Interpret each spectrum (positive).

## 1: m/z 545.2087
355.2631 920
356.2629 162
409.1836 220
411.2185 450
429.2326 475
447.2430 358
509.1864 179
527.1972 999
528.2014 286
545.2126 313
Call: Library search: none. Formula: undetermined. Losses from the precursor: H2O to 527.1972, 2 H2O to 509.1864. Observed at 5.1 min.

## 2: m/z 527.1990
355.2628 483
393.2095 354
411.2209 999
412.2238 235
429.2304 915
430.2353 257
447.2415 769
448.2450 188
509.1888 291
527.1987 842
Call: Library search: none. Ranked ion formulas (unconfirmed): C23H35N4O6S2+, score 0.09. Losses from the precursor: H2O to 509.1888, SO3 to 447.2415. Observed at 5.1 min.

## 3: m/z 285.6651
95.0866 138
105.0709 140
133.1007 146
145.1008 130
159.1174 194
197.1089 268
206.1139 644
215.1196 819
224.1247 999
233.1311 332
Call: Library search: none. Formula: undetermined. Observed at 5.3 min.

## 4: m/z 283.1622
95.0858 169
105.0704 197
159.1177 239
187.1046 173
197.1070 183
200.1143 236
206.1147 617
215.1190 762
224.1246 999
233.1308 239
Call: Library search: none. Formula: undetermined. Fragments with one fitting formula: 95.0858 C7H11+. Observed at 5.3 min.

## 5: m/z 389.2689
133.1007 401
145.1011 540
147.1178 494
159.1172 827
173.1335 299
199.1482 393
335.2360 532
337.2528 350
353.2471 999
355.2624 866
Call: Fragments: 353.2471 C24H33O2+, 335.2360 C24H31O+, 159.1172 C12H15+, 147.1178 C11H15+, 145.1011 C11H13+, 133.1007 C10H13+. Tentatively CC(CCC(=O)O)C1CCC2C3C(=O)C(O)C4CC(O)CCC4(C)C3CCC12C or a related isomer (C24H38O5, [M+H-H2O]+). Class: Steroids and steroid derivatives. Observed at 5.4 min.
Chance of each structure: 3,12-Diketocholanic acid, CC(CCC(=O)O)C1CCC2C3CCC4CC(=O)CCC4(C)C3CC(=O)C12C as [M+H]+, p=0.27; CC(CCC(=O)O)C1CCC2C3C(=O)C(O)C4CC(O)CCC4(C)C3CCC12C as [M+H-H2O]+, p=0.06; 7-Ketodeoxycholic acid, CC(CCC(=O)O)C1CCC2C3C(=O)CC4CC(O)CCC4(C)C3CC(O)C12C as [M+H-H2O]+, p=0.04; 3,7-Diketocholanic acid, CC(CCC(=O)O)C1CCC2C3C(=O)CC4CC(=O)CCC4(C)C3CCC12C as [M+H]+, p=0.03; CC(CCC(=O)O)C1CCC2C3C(=O)CC4CC(O)CCC4(C)C3C(O)CC12C as [M+H-H2O]+, p=0.03; none of these, p=0.57

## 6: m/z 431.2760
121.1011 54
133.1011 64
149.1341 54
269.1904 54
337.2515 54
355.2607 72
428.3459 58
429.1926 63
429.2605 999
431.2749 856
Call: Composition C24H40NaO5+; not identified further. This scan alone may not settle the call. Observed at 5.4 min.

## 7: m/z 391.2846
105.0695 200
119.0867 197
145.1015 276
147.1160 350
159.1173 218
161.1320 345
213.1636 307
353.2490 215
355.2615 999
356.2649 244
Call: Main product ions: 213.1636 C16H21+, 161.1320 C12H17+, 159.1173 C12H15+, 147.1160 C11H15+, 145.1015 C11H13+, 105.0695 C8H9+. Likely formula C24H38O4 ([M+H]+, ion C24H39O4+). Class: Steroids and steroid derivatives. Observed at 5.6 min.
Chance of each structure: CC(CCC(=O)O)C1CCC2C3CC(=O)C4CC(O)CCC4(C)C3CCC12C as [M+H]+, p=0.16; 3beta,7beta-Dihydroxychol-5-en-24-oic Acid, CC(CCC(=O)O)C1CCC2C3C(O)C=C4CC(O)CCC4(C)C3CCC12C as [M+H]+, p=0.06; Muricholic acid, CC(CCC(=O)O)C1CCC2C3C(O)C(O)C4CC(O)CCC4(C)C3CCC12C as [M+H-H2O]+, p=0.04; 12alpha-hydroxy-3-oxo-5beta-cholan-24-oate, CC(CCC(=O)O)C1CCC2C3CCC4CC(=O)CCC4(C)C3CC(O)C12C as [M+H]+, p=0.04; none of these, p=0.70

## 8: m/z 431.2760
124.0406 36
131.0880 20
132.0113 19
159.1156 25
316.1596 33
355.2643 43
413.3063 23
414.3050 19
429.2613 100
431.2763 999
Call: Best ion formula, uncertain: C24H40NaO5+. Observed at 5.7 min.

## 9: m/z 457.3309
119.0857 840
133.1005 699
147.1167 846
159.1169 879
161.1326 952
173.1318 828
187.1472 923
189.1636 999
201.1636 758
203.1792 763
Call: Fragments: 189.1636 C14H21+, 161.1326 C12H17+, 159.1169 C12H15+. Likely formula C29H44O4 ([M+H]+, ion C29H45O4+). Observed at 5.7 min.
Chance of each structure for C29H44O4 [M+H]+: 30-Norhederagenin, C=C1CCC2(C(=O)O)CCC3(C)C(=CCC4C5(C)CCC(O)C(C)(CO)C5CCC43C)C2C1, p=0.18; CC1CCCC2(C(=O)O)CCC3(C)C(=CCC4C5(C)CC(O)C(=O)C(C)(C)C5CCC43C)C12, p=0.04; none of these, p=0.78

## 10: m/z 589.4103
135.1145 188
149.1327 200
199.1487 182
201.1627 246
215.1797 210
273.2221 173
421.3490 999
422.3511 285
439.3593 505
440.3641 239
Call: Main product ions: 439.3593 C30H47O2+, 215.1797 C16H23+, 199.1487 C15H19+, 149.1327 C11H17+. Likely formula C35H56O7 ([M+H]+, ion C35H57O7+). Observed at 5.9 min.

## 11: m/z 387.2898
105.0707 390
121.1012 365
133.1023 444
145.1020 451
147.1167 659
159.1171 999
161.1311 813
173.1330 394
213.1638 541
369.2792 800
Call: Main product ions: 369.2792 C25H37O2+, 159.1171 C12H15+, 147.1167 C11H15+. Likely COC(=O)CCC(C)C1CCC2C3C(O)C(O)C4CC(O)CCC4(C)C3CCC12C or a close isomer (C25H42O5, [M+H-2H2O]+). Class: Steroids and steroid derivatives. Observed at 5.9 min.
Chance of each structure: COC(=O)CCC(C)C1CCC2C3C(O)C(O)C4CC(O)CCC4(C)C3CCC12C as [M+H-2H2O]+, p=0.23; COC(=O)CCC(C)C1CCC2C3C(O)CC4(O)CC(O)CCC4(C)C3CCC12C as [M+H-2H2O]+, p=0.08; COC(=O)CCC(C)C1CCC2C3CC(=O)C4CC(O)CCC4(C)C3CCC12C as [M+H-H2O]+, p=0.04; none of these, p=0.65

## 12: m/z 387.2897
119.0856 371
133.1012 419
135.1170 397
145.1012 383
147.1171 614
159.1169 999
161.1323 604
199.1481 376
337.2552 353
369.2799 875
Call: Assigned ions: 369.2799 C25H37O2+, 159.1169 C12H15+. Likely COC(=O)CCC(C)C1CCC2C3C(O)C(O)C4CC(O)CCC4(C)C3CCC12C or a close isomer (C25H42O5, [M+H-2H2O]+). Class: Steroids and steroid derivatives. Observed at 6.0 min.
Chance of each structure: COC(=O)CCC(C)C1CCC2C3C(O)C(O)C4CC(O)CCC4(C)C3CCC12C as [M+H-2H2O]+, p=0.23; COC(=O)CCC(C)C1CCC2C3C(O)CC4(O)CC(O)CCC4(C)C3CCC12C as [M+H-2H2O]+, p=0.08; COC(=O)CCC(C)C1CCC2C3CC(=O)C4CC(O)CCC4(C)C3CCC12C as [M+H-H2O]+, p=0.04; none of these, p=0.65

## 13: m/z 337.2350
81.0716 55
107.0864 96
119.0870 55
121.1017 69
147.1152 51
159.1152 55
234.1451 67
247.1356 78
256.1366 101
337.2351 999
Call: Composition C18H34NaO4+; not identified further. This ion alone may not settle the call. Observed at 6.0 min.

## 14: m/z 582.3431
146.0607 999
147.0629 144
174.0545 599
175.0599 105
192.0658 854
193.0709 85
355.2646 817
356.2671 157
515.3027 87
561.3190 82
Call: Likely formula C34H47NO7 ([M+H]+, ion C34H48NO7+). This scan alone may not settle the call. Observed at 6.5 min.
Chance of each structure for C34H47NO7 [M+H]+: CC(CCC(=O)O)C1CCC2C3C(O)CC4CC(OC(=O)CC5C(=O)Nc6ccccc65)CCC4(C)C3CC(O)C12C (in silico), p=0.18; none of these, p=0.82

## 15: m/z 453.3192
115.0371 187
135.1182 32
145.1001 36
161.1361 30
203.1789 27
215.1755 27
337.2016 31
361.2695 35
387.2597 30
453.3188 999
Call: Likely formula C24H46O6 ([M+Na]+, ion C24H46NaO6+). This scan alone may not settle the call. Observed at 7.2 min.

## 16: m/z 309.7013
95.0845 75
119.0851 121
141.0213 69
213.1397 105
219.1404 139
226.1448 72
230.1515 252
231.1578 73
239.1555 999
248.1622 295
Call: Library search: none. Formula: undetermined. Observed at 7.5 min.

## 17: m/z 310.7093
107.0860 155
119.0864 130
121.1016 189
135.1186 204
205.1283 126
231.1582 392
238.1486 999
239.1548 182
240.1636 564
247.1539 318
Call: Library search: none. Formula: undetermined. Fragments with one fitting formula: 107.0860 C8H11+. Observed at 7.6 min.

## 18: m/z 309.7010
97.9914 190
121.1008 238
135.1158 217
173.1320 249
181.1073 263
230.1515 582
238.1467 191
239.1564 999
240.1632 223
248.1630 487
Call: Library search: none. Formula: undetermined. Observed at 7.8 min.

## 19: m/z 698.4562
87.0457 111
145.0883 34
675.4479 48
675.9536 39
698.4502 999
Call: Likely siloxane background ion. This scan alone may not settle the call. Observed at 9.7 min.

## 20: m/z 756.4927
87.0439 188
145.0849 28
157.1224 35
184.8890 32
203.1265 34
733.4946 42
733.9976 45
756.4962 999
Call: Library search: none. Formula: undetermined. Fragments with one fitting formula: 157.1224 C9H17O2+, 87.0439 C4H7O2+. Observed at 10.0 min.

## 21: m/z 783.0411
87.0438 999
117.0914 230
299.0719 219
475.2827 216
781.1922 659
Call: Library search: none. Formula: undetermined. Fragments with one fitting formula: 117.0914 C6H13O2+, 87.0438 C4H7O2+. Observed at 10.3 min.

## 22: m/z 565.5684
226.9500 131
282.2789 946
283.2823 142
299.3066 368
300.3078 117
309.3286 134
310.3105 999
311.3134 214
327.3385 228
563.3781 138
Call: Fragment formulas: 310.3105 C20H40NO+, 282.2789 C18H36NO+. Likely N-[2-(hexadecanoylamino)ethyl]octadecanamide, CCCCCCCCCCCCCCCCCC(=O)NCCNC(=O)CCCCCCCCCCCCCCC or a close isomer (C36H72N2O2, [M+H]+). Observed at 10.4 min.
Chance of each structure for C36H72N2O2 [M+H]+: N-[2-(hexadecanoylamino)ethyl]octadecanamide, CCCCCCCCCCCCCCCCCC(=O)NCCNC(=O)CCCCCCCCCCCCCCC, p=0.72; none of these, p=0.28

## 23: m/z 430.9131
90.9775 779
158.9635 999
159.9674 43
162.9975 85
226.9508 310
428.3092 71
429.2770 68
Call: Reads as salt cluster ion (C6H6O12Na7+). Observed at 11.2 min.

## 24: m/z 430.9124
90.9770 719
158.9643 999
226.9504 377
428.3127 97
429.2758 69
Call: Likely inorganic or metal-containing ion. Observed at 11.3 min.

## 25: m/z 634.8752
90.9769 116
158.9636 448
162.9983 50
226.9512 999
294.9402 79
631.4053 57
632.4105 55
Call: Likely inorganic or metal-containing ion. Observed at 11.4 min.

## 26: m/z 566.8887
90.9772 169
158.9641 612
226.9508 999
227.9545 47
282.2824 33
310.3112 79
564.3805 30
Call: Likely inorganic or metal-containing ion. Observed at 11.4 min.

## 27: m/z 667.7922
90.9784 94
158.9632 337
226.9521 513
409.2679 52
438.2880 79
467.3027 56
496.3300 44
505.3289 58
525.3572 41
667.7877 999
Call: Likely inorganic or metal-containing ion. This scan alone may not settle the call. Observed at 11.6 min.

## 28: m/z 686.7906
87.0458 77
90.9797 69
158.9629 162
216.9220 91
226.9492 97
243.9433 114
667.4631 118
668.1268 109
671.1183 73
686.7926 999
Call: Likely inorganic or metal-containing ion. This scan alone may not settle the call. Observed at 11.8 min.

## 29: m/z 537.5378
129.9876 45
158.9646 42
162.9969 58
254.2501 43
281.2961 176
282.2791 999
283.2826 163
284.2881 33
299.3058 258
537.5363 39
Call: Best ion formula, uncertain: C34H69N2O2+. This scan alone may not settle the call. Observed at 11.8 min.
Chance of each structure for C34H68N2O2 [M+H]+: N-[2-(hexadecanoylamino)ethyl]hexadecanamide, CCCCCCCCCCCCCCCC(=O)NCCNC(=O)CCCCCCCCCCCCCCC, p=0.40; none of these, p=0.60

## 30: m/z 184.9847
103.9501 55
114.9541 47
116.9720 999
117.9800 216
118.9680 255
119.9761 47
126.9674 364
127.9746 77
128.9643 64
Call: Likely inorganic or metal-containing ion. Observed at 11.9 min.

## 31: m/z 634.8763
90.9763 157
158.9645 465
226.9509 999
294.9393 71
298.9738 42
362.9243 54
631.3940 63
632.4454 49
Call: Likely inorganic or metal-containing ion. Observed at 11.9 min.

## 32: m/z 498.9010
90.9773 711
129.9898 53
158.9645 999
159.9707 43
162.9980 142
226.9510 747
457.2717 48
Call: Reads as salt cluster ion (C7H3O10F6Na6+). Observed at 12.0 min.

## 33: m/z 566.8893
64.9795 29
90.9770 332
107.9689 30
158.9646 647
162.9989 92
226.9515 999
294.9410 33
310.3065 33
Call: Likely inorganic or metal-containing ion. Observed at 12.0 min.

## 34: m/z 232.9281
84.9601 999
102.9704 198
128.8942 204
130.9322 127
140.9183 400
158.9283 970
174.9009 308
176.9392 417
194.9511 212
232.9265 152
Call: Likely inorganic or metal-containing ion. Observed at 12.3 min.

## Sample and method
Organism or sample type: Mus musculus
Mass spectrometer: maXis
Preparation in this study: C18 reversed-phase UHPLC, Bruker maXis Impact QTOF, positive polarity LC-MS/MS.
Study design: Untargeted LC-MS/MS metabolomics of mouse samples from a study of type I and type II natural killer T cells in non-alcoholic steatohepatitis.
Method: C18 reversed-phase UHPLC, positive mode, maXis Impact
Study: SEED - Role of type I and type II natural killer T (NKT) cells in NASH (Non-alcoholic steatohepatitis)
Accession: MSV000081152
